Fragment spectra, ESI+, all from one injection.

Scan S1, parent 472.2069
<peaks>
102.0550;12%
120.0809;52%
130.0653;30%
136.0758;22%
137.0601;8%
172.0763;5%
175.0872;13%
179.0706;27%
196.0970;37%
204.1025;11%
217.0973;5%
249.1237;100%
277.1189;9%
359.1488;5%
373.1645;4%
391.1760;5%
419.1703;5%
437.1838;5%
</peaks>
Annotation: Low-mass fragments fit 136.0758 C8H10NO+, 130.0653 C9H8N+, 120.0809 C8H10N+, 102.0550 C4H8NO2+. Often a marker: 136.0758 (tyrosine immonium), 130.0653 (indole methylene), 120.0809 (phenylalanine immonium); isomers are possible. Formula: undetermined. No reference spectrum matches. Retention time: 315 s.

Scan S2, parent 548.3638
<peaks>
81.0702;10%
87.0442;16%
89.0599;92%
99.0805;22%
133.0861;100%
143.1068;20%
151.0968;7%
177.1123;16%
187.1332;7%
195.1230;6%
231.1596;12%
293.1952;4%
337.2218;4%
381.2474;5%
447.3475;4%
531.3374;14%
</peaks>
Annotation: Low-mass fragments fit 151.0968 C6H15O4+, 143.1068 C8H15O2+, 133.0861 C6H13O3+, 99.0805 C6H11O+, 89.0599 C4H9O2+, 87.0442 C4H7O2+, 81.0702 C6H9+. Often a marker: 133.0861 (polyethylene glycol unit), 89.0599 (polyethylene glycol unit); isomers are possible. Formula: undetermined. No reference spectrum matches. Retention time: 317 s.

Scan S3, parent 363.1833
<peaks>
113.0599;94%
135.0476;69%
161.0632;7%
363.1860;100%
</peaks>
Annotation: Low-mass fragments fit 113.0599 C6H9O2+. Formula: undetermined. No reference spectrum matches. Retention time: 323 s.

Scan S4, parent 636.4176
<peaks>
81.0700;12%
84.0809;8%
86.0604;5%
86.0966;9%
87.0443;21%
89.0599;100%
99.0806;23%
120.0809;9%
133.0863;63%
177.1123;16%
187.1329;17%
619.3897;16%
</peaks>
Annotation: Low-mass fragments fit 133.0863 C6H13O3+, 120.0809 C8H10N+, 99.0806 C6H11O+, 89.0599 C4H9O2+, 87.0443 C4H7O2+, 86.0966 C5H12N+, 84.0809 C5H10N+, 81.0700 C6H9+. Often a marker: 133.0863 (polyethylene glycol unit), 89.0599 (polyethylene glycol unit); isomers are possible. Formula: undetermined. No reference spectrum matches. Retention time: 325 s.

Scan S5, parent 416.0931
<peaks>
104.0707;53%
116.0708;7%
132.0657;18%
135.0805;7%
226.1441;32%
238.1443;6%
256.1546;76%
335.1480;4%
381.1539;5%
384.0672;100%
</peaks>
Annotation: Low-mass fragments fit 135.0805 C9H11O+, 132.0657 C5H10NO3+, 116.0708 C5H10NO2+, 104.0707 C4H10NO2+. Formula: undetermined. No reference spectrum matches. Retention time: 327 s.

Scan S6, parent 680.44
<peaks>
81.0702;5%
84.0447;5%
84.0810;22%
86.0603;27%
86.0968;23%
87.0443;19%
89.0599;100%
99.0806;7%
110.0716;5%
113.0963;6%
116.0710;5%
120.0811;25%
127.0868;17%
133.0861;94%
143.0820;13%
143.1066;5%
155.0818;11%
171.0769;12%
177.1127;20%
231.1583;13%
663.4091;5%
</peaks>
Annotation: Low-mass fragments fit 171.0769 C7H11N2O3+, 155.0818 C7H11N2O2+, 143.0820 C6H11N2O2+, 133.0861 C6H13O3+, 127.0868 C6H11N2O+, 120.0811 C8H10N+, 113.0963 C7H13O+, 110.0716 C5H8N3+, 99.0806 C6H11O+, 89.0599 C4H9O2+, 87.0443 C4H7O2+, 86.0968 C5H12N+, 86.0603 C4H8NO+, 84.0810 C5H10N+, 84.0447 C4H6NO+. Often a marker: 133.0861 (polyethylene glycol unit), 120.0811 (phenylalanine immonium), 89.0599 (polyethylene glycol unit); isomers are possible. Formula: undetermined. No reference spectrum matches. Retention time: 342 s.

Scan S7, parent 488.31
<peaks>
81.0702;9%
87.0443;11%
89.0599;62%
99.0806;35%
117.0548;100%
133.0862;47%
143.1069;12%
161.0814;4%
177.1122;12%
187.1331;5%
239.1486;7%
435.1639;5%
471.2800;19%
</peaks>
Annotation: Low-mass fragments fit 143.1069 C8H15O2+, 133.0862 C6H13O3+, 117.0548 C5H9O3+, 99.0806 C6H11O+, 89.0599 C4H9O2+, 87.0443 C4H7O2+, 81.0702 C6H9+. Often a marker: 133.0862 (polyethylene glycol unit), 89.0599 (polyethylene glycol unit); isomers are possible. Formula: undetermined. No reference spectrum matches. Retention time: 345 s.

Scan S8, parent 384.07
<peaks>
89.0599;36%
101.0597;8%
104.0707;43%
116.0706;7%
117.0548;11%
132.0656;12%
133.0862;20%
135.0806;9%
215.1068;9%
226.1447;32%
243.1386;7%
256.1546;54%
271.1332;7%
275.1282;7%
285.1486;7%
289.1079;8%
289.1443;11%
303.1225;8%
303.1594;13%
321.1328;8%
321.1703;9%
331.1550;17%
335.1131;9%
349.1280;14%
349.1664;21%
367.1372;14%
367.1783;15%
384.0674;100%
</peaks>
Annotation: Low-mass fragments fit 135.0806 C9H11O+, 133.0862 C6H13O3+, 132.0656 C5H10NO3+, 117.0548 C5H9O3+, 116.0706 C5H10NO2+, 104.0707 C4H10NO2+, 101.0597 C5H9O2+, 89.0599 C4H9O2+. Often a marker: 133.0862 (polyethylene glycol unit), 89.0599 (polyethylene glycol unit); isomers are possible. Formula: undetermined. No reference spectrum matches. Retention time: 348 s.

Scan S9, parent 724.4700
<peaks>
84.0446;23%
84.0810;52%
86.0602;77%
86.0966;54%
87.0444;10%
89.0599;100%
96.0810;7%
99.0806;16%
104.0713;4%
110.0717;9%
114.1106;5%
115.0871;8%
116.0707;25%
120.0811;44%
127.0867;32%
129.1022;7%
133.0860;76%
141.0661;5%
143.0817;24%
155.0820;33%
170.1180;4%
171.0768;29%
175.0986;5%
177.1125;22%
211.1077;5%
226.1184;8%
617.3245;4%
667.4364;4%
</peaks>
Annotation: Low-mass fragments fit 171.0768 C7H11N2O3+, 155.0820 C7H11N2O2+, 143.0817 C6H11N2O2+, 133.0860 C6H13O3+, 129.1022 C6H13N2O+, 127.0867 C6H11N2O+, 120.0811 C8H10N+, 116.0707 C5H10NO2+, 115.0871 C5H11N2O+, 110.0717 C5H8N3+, 99.0806 C6H11O+, 96.0810 C6H10N+, 89.0599 C4H9O2+, 87.0444 C4H7O2+, 86.0966 C5H12N+, 86.0602 C4H8NO+, 84.0810 C5H10N+, 84.0446 C4H6NO+. Often a marker: 133.0860 (polyethylene glycol unit), 120.0811 (phenylalanine immonium), 89.0599 (polyethylene glycol unit); isomers are possible. Formula: undetermined. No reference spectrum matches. Retention time: 348 s.

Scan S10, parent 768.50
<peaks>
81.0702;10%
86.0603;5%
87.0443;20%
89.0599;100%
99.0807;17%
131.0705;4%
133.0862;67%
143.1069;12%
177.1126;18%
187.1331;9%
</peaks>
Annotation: Low-mass fragments fit 143.1069 C8H15O2+, 133.0862 C6H13O3+, 99.0807 C6H11O+, 89.0599 C4H9O2+, 87.0443 C4H7O2+, 81.0702 C6H9+. Often a marker: 133.0862 (polyethylene glycol unit), 89.0599 (polyethylene glycol unit); isomers are possible. Formula: undetermined. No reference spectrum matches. Retention time: 350 s.

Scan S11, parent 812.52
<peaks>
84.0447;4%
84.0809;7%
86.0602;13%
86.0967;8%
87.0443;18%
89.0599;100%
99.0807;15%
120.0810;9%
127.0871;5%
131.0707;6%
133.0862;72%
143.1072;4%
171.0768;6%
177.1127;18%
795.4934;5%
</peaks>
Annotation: Low-mass fragments fit 171.0768 C7H11N2O3+, 133.0862 C6H13O3+, 131.0707 C6H11O3+, 127.0871 C6H11N2O+, 120.0810 C8H10N+, 99.0807 C6H11O+, 89.0599 C4H9O2+, 87.0443 C4H7O2+, 86.0967 C5H12N+, 86.0602 C4H8NO+, 84.0809 C5H10N+. Often a marker: 133.0862 (polyethylene glycol unit), 89.0599 (polyethylene glycol unit); isomers are possible. Formula: undetermined. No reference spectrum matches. Retention time: 353 s.

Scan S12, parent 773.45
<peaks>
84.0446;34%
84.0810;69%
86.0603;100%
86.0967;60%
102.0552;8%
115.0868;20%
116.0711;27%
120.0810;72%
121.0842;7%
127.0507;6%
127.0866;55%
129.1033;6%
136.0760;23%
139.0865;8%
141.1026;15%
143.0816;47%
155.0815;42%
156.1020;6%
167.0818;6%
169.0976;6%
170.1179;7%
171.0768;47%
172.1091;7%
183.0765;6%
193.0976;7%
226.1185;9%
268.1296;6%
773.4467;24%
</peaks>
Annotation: Low-mass fragments fit 171.0768 C7H11N2O3+, 170.1179 C9H16NO2+, 169.0976 C8H13N2O2+, 167.0818 C8H11N2O2+, 156.1020 C8H14NO2+, 155.0815 C7H11N2O2+, 143.0816 C6H11N2O2+, 141.1026 C7H13N2O+, 136.0760 C8H10NO+, 127.0866 C6H11N2O+, 127.0507 C5H7N2O2+, 120.0810 C8H10N+, 116.0711 C5H10NO2+, 115.0868 C5H11N2O+, 102.0552 C4H8NO2+, 86.0967 C5H12N+, 86.0603 C4H8NO+, 84.0810 C5H10N+, 84.0446 C4H6NO+. Often a marker: 136.0760 (tyrosine immonium), 120.0810 (phenylalanine immonium), 86.0967 (leucine or isoleucine immonium); isomers are possible. Formula: undetermined. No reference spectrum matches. Retention time: 355 s.

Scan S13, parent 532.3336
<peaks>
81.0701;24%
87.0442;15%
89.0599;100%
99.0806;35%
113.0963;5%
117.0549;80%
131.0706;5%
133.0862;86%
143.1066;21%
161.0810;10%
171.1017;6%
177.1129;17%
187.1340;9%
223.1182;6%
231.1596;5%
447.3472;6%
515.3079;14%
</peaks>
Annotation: Low-mass fragments fit 171.1017 C9H15O3+, 143.1066 C8H15O2+, 133.0862 C6H13O3+, 131.0706 C6H11O3+, 117.0549 C5H9O3+, 99.0806 C6H11O+, 89.0599 C4H9O2+, 87.0442 C4H7O2+, 81.0701 C6H9+. Often a marker: 133.0862 (polyethylene glycol unit), 89.0599 (polyethylene glycol unit); isomers are possible. Formula: undetermined. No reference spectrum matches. Retention time: 355 s.

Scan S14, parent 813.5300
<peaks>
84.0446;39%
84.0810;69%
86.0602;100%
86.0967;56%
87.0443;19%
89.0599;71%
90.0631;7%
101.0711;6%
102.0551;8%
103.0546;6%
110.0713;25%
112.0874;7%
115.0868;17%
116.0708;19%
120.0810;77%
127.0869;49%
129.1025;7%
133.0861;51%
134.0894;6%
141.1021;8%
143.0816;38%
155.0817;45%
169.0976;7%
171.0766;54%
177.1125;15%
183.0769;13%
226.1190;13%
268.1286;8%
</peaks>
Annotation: Ion formula probably C36H78NO18+. The selected precursor is its M+1 isotope peak. Retention time: 359 s.

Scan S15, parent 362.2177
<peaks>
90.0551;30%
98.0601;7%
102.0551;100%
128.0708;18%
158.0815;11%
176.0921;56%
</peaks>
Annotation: Low-mass fragments fit 158.0815 C7H12NO3+, 128.0708 C6H10NO2+, 102.0551 C4H8NO2+, 98.0601 C5H8NO+, 90.0551 C3H8NO2+. Formula: undetermined. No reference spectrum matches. Retention time: 373 s.

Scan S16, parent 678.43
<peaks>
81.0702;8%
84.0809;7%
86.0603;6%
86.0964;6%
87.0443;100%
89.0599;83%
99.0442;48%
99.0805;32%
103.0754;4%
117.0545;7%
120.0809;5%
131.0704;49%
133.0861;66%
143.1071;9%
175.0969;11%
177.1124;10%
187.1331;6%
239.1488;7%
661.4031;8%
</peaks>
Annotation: Low-mass fragments fit 143.1071 C8H15O2+, 133.0861 C6H13O3+, 131.0704 C6H11O3+, 120.0809 C8H10N+, 117.0545 C5H9O3+, 99.0805 C6H11O+, 99.0442 C5H7O2+, 89.0599 C4H9O2+, 87.0443 C4H7O2+, 86.0964 C5H12N+, 86.0603 C4H8NO+, 84.0809 C5H10N+, 81.0702 C6H9+. Often a marker: 133.0861 (polyethylene glycol unit), 89.0599 (polyethylene glycol unit); isomers are possible. Formula: undetermined. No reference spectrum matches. Retention time: 387 s.

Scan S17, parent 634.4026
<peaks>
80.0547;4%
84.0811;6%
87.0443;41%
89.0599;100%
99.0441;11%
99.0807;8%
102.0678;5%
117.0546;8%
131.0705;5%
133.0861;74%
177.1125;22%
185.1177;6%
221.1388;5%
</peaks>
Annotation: Low-mass fragments fit 133.0861 C6H13O3+, 131.0705 C6H11O3+, 117.0546 C5H9O3+, 99.0807 C6H11O+, 99.0441 C5H7O2+, 89.0599 C4H9O2+, 87.0443 C4H7O2+, 84.0811 C5H10N+. Often a marker: 133.0861 (polyethylene glycol unit), 89.0599 (polyethylene glycol unit); isomers are possible. Formula: undetermined. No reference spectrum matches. Retention time: 394 s.

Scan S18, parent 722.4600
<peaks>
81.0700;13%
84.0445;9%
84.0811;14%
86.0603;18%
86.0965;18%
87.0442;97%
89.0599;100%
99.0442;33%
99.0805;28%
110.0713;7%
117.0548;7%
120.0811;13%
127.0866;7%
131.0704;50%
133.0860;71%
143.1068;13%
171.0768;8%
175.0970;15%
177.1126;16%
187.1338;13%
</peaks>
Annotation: Low-mass fragments fit 171.0768 C7H11N2O3+, 143.1068 C8H15O2+, 133.0860 C6H13O3+, 131.0704 C6H11O3+, 127.0866 C6H11N2O+, 120.0811 C8H10N+, 117.0548 C5H9O3+, 110.0713 C5H8N3+, 99.0805 C6H11O+, 99.0442 C5H7O2+, 89.0599 C4H9O2+, 87.0442 C4H7O2+, 86.0965 C5H12N+, 86.0603 C4H8NO+, 84.0811 C5H10N+, 84.0445 C4H6NO+, 81.0700 C6H9+. Often a marker: 133.0860 (polyethylene glycol unit), 89.0599 (polyethylene glycol unit), 86.0965 (leucine or isoleucine immonium); isomers are possible. Formula: undetermined. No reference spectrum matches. Retention time: 395 s.

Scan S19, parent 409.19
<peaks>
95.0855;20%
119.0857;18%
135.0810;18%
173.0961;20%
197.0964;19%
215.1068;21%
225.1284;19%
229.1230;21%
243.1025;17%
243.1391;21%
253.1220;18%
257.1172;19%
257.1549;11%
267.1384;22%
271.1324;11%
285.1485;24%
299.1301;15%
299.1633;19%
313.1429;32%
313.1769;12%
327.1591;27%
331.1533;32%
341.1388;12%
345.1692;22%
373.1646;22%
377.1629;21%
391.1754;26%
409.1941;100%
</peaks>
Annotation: Reads as calcium adduct ion (CaC17H36NO5Cl+). Retention time: 399 s.

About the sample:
Source given for the study: environmental samples
MS platform: Q Exactive
Preparation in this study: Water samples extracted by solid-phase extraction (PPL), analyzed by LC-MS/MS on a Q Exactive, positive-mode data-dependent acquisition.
Extract: solid-phase extraction (PPL)
Setting: coral reef, Moorea
Material: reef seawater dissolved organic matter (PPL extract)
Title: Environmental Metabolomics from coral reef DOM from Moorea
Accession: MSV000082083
